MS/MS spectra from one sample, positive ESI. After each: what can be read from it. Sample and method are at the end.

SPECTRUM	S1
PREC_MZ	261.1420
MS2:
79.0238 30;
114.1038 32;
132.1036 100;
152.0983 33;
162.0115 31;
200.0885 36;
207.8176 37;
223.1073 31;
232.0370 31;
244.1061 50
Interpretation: Not annotated. Elutes at 1.9 min.

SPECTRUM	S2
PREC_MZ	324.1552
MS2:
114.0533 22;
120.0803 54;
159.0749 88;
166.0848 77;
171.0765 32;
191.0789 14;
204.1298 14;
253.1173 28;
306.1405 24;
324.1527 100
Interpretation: Ion formula probably C15H22N3O5+. Elutes at 2.0 min.
Fragment ions: 324.1527 precursor | 253.1173 C12H17N2O4+ (C3H5NO lost) | 171.0765 C7H11N2O3+ | 166.0848 C9H12NO2+ | 159.0749 C6H11N2O3+ | 120.0803 C8H10N+ | 114.0533 C5H8NO2+
Possible structures for C15H21N3O5 [M+H]+ (probability): Ala-Ser-Phe, CC(N)C(=O)NC(CO)C(=O)NC(Cc1ccccc1)C(=O)O: 0.21 | Ser-Ala-Phe, CC(NC(=O)C(N)CO)C(=O)NC(Cc1ccccc1)C(=O)O: 0.15 | Gly-Thr-Phe, CC(O)C(NC(=O)CN)C(=O)NC(Cc1ccccc1)C(=O)O: 0.06 | Thr-Gly-Phe, CC(O)C(N)C(=O)NCC(=O)NC(Cc1ccccc1)C(=O)O: 0.05 | none of these: 0.53

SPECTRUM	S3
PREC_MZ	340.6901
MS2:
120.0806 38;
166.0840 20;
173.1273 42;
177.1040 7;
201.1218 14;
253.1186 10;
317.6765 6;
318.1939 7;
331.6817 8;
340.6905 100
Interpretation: Small ions: 120.0806 C8H10N+. Possible markers: 120.0806 (phenylalanine immonium). Elutes at 2.0 min.

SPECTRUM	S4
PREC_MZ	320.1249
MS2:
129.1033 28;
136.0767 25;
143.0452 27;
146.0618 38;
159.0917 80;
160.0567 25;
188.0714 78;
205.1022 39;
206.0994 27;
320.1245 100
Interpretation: Ion formula probably C15H18N3O5+. Elutes at 2.0 min.

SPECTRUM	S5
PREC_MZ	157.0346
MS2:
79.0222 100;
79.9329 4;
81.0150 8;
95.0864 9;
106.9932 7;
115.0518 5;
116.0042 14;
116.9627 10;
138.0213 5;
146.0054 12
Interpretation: Ion formula probably C4H13O2S2+. The call may need more than this one scan. Elutes at 2.1 min.

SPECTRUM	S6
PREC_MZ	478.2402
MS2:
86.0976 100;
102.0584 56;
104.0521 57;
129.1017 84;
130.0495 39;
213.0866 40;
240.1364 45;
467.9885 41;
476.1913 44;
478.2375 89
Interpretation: Small ions: 130.0495 C5H8NO3+. Elutes at 2.1 min.

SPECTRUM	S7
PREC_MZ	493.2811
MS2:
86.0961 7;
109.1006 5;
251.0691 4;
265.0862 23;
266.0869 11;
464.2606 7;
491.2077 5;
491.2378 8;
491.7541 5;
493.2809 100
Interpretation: Small ions: 109.1006 C8H13+, 86.0961 C5H12N+. Possible markers: 86.0961 (leucine or isoleucine immonium). Elutes at 2.1 min.

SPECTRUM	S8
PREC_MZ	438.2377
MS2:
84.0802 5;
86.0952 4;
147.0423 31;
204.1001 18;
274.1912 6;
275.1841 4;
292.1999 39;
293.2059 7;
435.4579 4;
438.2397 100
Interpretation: [M+H]+ of C25H31N3O4, probably Dicoumaroyl Spermidine, O=C(C=Cc1ccc(O)cc1)NCCCCNCCCNC(=O)C=Cc1ccc(O)cc1. Elutes at 2.2 min.
Fragment ions: 438.2397 precursor | 292.1999 C16H26N3O2+ | 274.1912 C16H24N3O+ | 204.1001 C12H14NO2+ | 86.0952 C5H12N+ | 84.0802 C5H10N+
Possible structures for C25H31N3O4 [M+H]+ (probability): Dicoumaroyl Spermidine, O=C(C=Cc1ccc(O)cc1)NCCCCNCCCNC(=O)C=Cc1ccc(O)cc1: 0.82 | none of these: 0.18

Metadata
Organism: Mus musculus
Instrument: Bruker impact HD (Q-TOF)
Study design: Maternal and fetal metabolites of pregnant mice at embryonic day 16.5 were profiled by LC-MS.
This injection: time: embryonic day 16.5
Data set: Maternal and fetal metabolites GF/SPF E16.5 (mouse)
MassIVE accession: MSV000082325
